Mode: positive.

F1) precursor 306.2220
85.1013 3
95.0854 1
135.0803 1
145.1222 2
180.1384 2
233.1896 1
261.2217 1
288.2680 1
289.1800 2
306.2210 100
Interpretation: Small ions: 95.0854 C7H11+, 85.1013 C6H13+. RT = 9.3 min

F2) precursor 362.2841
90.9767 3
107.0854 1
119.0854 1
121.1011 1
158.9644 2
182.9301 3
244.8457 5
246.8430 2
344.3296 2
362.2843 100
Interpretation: Small ions: 121.1011 C9H13+, 119.0854 C9H11+, 107.0854 C8H11+. RT = 9.7 min

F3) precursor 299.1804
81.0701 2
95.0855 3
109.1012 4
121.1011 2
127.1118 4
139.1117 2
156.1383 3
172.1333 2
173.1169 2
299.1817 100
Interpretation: Small ions: 121.1011 C9H13+, 109.1012 C8H13+, 95.0855 C7H11+, 81.0701 C6H9+. RT = 10.0 min

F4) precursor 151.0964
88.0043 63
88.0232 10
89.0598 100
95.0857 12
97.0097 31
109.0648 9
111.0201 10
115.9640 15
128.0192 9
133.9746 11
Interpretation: Small ions: 89.0598 C4H9O2+. Often a marker: 89.0598 (polyethylene glycol unit); isomers are possible. RT = 9.5 min

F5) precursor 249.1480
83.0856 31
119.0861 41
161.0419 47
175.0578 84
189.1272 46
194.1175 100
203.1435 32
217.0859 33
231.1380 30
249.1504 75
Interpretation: Small ions: 119.0861 C9H11+, 83.0856 C6H11+. RT = 8.7 min

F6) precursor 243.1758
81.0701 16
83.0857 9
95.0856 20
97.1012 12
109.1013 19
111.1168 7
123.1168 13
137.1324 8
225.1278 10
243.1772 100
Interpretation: Small ions: 137.1324 C10H17+, 123.1168 C9H15+, 111.1168 C8H15+, 109.1013 C8H13+, 97.1012 C7H13+, 95.0856 C7H11+, 83.0857 C6H11+, 81.0701 C6H9+. RT = 9.7 min

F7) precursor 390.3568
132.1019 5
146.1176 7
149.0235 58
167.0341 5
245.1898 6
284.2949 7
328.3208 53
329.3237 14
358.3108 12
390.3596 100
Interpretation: Unassigned. RT = 9.7 min

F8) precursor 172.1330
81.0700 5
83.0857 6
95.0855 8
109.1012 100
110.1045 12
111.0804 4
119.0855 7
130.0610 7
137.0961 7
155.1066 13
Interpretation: Small ions: 109.1012 C8H13+, 95.0855 C7H11+, 83.0857 C6H11+, 81.0700 C6H9+. RT = 10.3 min

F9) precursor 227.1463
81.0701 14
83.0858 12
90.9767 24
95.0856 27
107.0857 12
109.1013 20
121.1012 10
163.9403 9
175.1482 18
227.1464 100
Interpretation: Small ions: 121.1012 C9H13+, 109.1013 C8H13+, 107.0857 C8H11+, 95.0856 C7H11+, 83.0858 C6H11+, 81.0701 C6H9+. RT = 8.3 min

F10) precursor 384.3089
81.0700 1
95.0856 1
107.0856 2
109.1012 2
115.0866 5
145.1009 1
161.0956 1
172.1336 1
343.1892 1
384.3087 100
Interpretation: Small ions: 145.1009 C11H13+, 115.0866 C5H11N2O+, 109.1012 C8H13+, 107.0856 C8H11+, 95.0856 C7H11+, 81.0700 C6H9+. RT = 8.8 min

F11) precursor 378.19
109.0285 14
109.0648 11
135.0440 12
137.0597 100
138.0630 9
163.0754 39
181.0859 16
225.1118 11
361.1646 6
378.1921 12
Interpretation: No confident match or formula. RT = 9.2 min

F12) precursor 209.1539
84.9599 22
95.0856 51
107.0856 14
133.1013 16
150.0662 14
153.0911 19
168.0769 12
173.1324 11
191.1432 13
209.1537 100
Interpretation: Small ions: 133.1013 C10H13+, 107.0856 C8H11+, 95.0856 C7H11+. RT = 8.6 min

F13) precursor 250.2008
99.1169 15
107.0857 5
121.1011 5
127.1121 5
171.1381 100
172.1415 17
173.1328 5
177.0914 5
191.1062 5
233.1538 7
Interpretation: Small ions: 99.1169 C7H15+. RT = 8.5 min

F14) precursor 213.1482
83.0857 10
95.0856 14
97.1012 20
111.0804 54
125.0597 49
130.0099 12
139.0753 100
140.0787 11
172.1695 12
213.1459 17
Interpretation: Small ions: 97.1012 C7H13+, 95.0856 C7H11+, 83.0857 C6H11+. RT = 9.0 min

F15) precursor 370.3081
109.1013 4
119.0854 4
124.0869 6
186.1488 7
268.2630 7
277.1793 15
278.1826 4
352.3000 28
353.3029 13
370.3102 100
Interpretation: Small ions: 119.0854 C9H11+, 109.1013 C8H13+. RT = 9.8 min

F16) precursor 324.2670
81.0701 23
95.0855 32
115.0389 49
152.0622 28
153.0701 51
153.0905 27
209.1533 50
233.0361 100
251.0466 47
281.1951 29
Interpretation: Small ions: 115.0389 C5H7O3+, 95.0855 C7H11+, 81.0701 C6H9+. RT = 10.2 min

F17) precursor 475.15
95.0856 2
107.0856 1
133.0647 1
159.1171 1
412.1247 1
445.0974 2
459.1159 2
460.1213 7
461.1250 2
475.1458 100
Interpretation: Small ions: 159.1171 C12H15+, 107.0856 C8H11+, 95.0856 C7H11+. RT = 10.2 min

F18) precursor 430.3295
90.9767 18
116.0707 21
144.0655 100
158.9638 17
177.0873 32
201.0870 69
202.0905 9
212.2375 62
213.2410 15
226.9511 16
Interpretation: Small ions: 144.0655 C6H10NO3+, 116.0707 C5H10NO2+. RT = 9.0 min

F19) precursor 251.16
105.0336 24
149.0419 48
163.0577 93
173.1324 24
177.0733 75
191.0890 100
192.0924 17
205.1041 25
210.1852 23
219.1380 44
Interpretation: No confident match or formula. RT = 9.5 min

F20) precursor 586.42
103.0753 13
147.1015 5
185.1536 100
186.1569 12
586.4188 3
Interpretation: Not annotated. RT = 10.1 min

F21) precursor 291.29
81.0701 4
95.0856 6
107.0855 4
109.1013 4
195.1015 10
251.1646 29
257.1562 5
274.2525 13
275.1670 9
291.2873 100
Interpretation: Small ions: 81.0701 C6H9+. RT = 9.8 min

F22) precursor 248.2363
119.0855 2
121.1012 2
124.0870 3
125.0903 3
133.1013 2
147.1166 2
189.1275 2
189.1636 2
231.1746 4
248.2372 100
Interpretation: Small ions: 147.1166 C11H15+, 133.1013 C10H13+, 121.1012 C9H13+, 119.0855 C9H11+. RT = 9.8 min

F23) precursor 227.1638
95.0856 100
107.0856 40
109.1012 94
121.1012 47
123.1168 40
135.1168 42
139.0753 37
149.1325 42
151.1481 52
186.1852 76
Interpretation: Small ions: 151.1481 C11H19+, 149.1325 C11H17+, 135.1168 C10H15+, 123.1168 C9H15+, 121.1012 C9H13+, 109.1012 C8H13+, 107.0856 C8H11+, 95.0856 C7H11+. RT = 9.7 min

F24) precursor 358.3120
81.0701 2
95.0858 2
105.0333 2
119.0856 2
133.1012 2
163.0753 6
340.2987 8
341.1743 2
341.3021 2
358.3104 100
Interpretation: Small ions: 133.1012 C10H13+, 119.0856 C9H11+, 95.0858 C7H11+, 81.0701 C6H9+. RT = 9.5 min

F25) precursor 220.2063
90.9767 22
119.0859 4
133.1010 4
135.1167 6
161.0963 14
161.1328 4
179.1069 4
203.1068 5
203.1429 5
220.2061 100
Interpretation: Small ions: 161.1328 C12H17+, 135.1167 C10H15+, 133.1010 C10H13+, 119.0859 C9H11+. RT = 9.0 min

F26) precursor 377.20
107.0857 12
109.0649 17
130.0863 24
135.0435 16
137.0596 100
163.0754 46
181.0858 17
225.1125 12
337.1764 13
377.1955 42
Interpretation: Small ions: 107.0857 C8H11+. RT = 9.1 min

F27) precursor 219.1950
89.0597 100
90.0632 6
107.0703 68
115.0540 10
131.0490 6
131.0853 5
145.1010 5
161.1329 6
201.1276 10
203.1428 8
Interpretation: Small ions: 107.0703 C4H11O3+, 89.0597 C4H9O2+. Often a marker: 89.0597 (polyethylene glycol unit); isomers are possible. RT = 9.4 min

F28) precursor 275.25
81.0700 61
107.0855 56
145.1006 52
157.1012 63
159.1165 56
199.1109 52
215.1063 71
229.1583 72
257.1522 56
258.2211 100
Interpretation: Small ions: 159.1165 C12H15+, 107.0855 C8H11+, 81.0700 C6H9+. RT = 9.2 min

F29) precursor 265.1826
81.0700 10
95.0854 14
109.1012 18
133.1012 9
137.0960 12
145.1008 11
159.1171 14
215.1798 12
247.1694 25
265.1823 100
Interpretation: Not annotated. RT = 9.5 min

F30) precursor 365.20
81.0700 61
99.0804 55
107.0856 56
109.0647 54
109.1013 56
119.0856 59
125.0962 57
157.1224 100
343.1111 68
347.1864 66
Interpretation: Small ions: 119.0856 C9H11+, 109.1013 C8H13+, 107.0856 C8H11+, 81.0700 C6H9+. RT = 8.3 min

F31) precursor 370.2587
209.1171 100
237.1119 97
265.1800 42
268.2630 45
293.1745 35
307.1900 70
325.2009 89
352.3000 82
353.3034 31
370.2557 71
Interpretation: Not annotated. RT = 9.7 min

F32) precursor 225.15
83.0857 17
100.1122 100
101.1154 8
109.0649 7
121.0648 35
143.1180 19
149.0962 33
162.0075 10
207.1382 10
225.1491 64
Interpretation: Small ions: 83.0857 C6H11+. RT = 8.4 min

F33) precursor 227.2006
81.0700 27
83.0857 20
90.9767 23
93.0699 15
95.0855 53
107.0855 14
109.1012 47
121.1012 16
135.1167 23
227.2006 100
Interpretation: Small ions: 109.1012 C8H13+, 95.0855 C7H11+, 83.0857 C6H11+, 81.0700 C6H9+. RT = 10.0 min

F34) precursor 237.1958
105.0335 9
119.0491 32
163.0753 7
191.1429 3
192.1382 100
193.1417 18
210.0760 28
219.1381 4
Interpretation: Unknown. RT = 7.8 min

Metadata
Source given for the study: environmental samples
Acquired on: Q Exactive
Preparation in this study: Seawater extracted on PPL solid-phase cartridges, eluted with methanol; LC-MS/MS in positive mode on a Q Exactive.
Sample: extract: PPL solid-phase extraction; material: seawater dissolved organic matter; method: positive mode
Dataset: Marine DOM Hawaii K-Bay Survey
Tags: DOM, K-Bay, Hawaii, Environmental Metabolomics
